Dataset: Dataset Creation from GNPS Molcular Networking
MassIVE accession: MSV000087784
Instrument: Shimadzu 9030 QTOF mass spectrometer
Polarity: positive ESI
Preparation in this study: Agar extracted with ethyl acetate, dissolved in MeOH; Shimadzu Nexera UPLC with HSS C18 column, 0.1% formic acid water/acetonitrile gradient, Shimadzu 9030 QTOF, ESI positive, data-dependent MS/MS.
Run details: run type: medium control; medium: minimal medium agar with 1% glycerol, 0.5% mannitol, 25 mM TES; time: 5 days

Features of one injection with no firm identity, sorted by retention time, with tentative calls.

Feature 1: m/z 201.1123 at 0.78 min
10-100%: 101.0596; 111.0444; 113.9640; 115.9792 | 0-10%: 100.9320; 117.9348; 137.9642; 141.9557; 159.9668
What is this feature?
Ion formula C10H17O4+; adduct and structure open. This scan alone may not settle the call. Estimated probability 0.97.
Peak assignments: 111.0444 = C6H7O2+; 101.0596 = C5H9O2+

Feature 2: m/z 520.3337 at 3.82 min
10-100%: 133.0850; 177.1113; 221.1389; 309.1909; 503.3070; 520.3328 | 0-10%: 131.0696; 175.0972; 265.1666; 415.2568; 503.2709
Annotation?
[M+NH4]+ of C22H46O12, probably undecaethylene glycol, OCCOCCOCCOCCOCCOCCOCCOCCOCCOCCOCCO. Class: Organooxygen compounds. Estimated probability 0.77.
Peak assignments: 520.3328 = C22H50NO12+ (precursor); 503.3070 = C22H47O12+; 221.1389 = C10H21O5+ (*CCOCCOCCOCCOCCO); 177.1113 = C8H17O4+ (*CCOCCOCCOCCO); 175.0972 = C8H15O4+; 133.0850 = C6H13O3+ (*CCOCCOCCO); 131.0696 = C6H11O3+
Structure candidates for C22H46O12 [M+NH4]+, most likely first: 0.77 undecaethylene glycol, OCCOCCOCCOCCOCCOCCOCCOCCOCCOCCOCCO; 0.23 other

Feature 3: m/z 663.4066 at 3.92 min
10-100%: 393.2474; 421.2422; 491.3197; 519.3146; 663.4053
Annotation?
Tentative formulas, best first: C32H59N2O12+, score 0.20.

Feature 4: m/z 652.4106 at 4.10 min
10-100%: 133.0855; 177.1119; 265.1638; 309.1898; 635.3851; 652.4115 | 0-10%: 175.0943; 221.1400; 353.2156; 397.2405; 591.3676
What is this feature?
[M+NH4]+ of C28H58O15, probably HO-PEG14-OH, OCCOCCOCCOCCOCCOCCOCCOCCOCCOCCOCCOCCOCCOCCO. Class: Organooxygen compounds. Estimated probability 0.79.
Peak assignments: 652.4115 = C28H62NO15+ (precursor); 635.3851 = C28H59O15+; 353.2156 = C16H33O8+ (*CCOCCOCCOCCOCCOCCOCCOCCO); 309.1898 = C14H29O7+ (*CCOCCOCCOCCOCCOCCOCCO); 265.1638 = C12H25O6+ (*CCOCCOCCOCCOCCOCCO); 177.1119 = C8H17O4+ (*CCOCCOCCOCCO); 133.0855 = C6H13O3+ (*CCOCCOCCO)
Structure candidates for C28H58O15 [M+NH4]+, most likely first: 0.79 HO-PEG14-OH, OCCOCCOCCOCCOCCOCCOCCOCCOCCOCCOCCOCCOCCOCCO; 0.21 other

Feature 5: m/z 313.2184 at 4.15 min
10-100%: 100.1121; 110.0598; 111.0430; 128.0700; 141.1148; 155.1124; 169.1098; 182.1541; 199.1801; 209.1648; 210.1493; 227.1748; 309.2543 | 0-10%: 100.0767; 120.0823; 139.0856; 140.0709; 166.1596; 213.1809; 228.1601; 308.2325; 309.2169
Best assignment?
Fragments with one fitting formula: 110.0598 C6H8NO+, 100.1121 C6H14N+.

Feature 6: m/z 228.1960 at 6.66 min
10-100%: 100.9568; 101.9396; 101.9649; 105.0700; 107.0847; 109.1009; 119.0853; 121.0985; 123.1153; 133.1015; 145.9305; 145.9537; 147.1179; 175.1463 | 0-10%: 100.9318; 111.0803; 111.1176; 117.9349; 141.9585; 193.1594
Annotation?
Tentative formulas, best first: C13H26NO2+, score 0.27. Fragments with one fitting formula: 111.0803 C7H11O+, 109.1009 C8H13+.

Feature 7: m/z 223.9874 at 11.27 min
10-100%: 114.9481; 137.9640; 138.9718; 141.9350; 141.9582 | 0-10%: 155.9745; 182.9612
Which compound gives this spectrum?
Reads as inorganic or metal-containing ion. Estimated probability 0.80.

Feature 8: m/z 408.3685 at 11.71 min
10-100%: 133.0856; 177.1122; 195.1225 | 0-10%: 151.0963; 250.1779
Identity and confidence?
Ion C22H50NO5+, likely [M+NH4]+ of C22H46O5; structure open. Class: Organooxygen compounds. Estimated probability 0.90.
Peak assignments: 195.1225 = C8H19O5+; 151.0963 = C6H15O4+
Structure candidates for C22H46O5 [M+NH4]+, most likely first: 0.47 2-[2-[2-(2-tetradecoxyethoxy)ethoxy]ethoxy]ethanol, CCCCCCCCCCCCCCOCCOCCOCCOCCO; 0.03 CCCCCCCCCCC(C)CCOCCOCCOCCOCCO (in silico); 0.50 other

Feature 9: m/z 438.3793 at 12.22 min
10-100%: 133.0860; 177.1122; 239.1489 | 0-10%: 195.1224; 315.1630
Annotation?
Best ion formula, uncertain: C23H52NO6+. Estimated probability 0.89.
Peak assignments: 239.1489 = C10H23O6+; 195.1224 = C8H19O5+
Structure candidates for C23H48O6 [M+NH4]+, most likely first: 0.27 2-[2-[2-[2-(2-tridecoxyethoxy)ethoxy]ethoxy]ethoxy]ethanol, CCCCCCCCCCCCCOCCOCCOCCOCCOCCO; 0.73 other

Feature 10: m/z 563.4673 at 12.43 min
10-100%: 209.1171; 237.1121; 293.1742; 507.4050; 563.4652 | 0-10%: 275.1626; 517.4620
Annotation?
Ion C35H63O5+, likely [M+H]+ of C35H62O5; structure open. Estimated probability 0.77.
Peak assignments: 563.4652 = C35H63O5+ (precursor); 517.4620 = C34H61O3+; 507.4050 = C31H55O5+; 293.1742 = C17H25O4+; 237.1121 = C13H17O4+; 209.1171 = C12H17O3+

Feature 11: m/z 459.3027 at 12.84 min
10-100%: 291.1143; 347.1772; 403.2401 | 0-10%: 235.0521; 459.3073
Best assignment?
Best ion formula, uncertain: C28H44O3P+. Class: Benzene and substituted derivatives. Estimated probability 0.78.
Peak assignments: 459.3073 = C28H44O3P+ (precursor); 403.2401 = C24H36O3P+; 347.1772 = C20H28O3P+; 291.1143 = C16H20O3P+; 235.0521 = C12H12O3P+
Structure candidates for C28H43O3P [M+H]+, most likely first: 0.45 bis(2,4-ditert-butylphenyl) hydrogen phosphite, CC(C)(C)c1ccc(OP(O)Oc2ccc(C(C)(C)C)cc2C(C)(C)C)c(C(C)(C)C)c1; 0.55 other
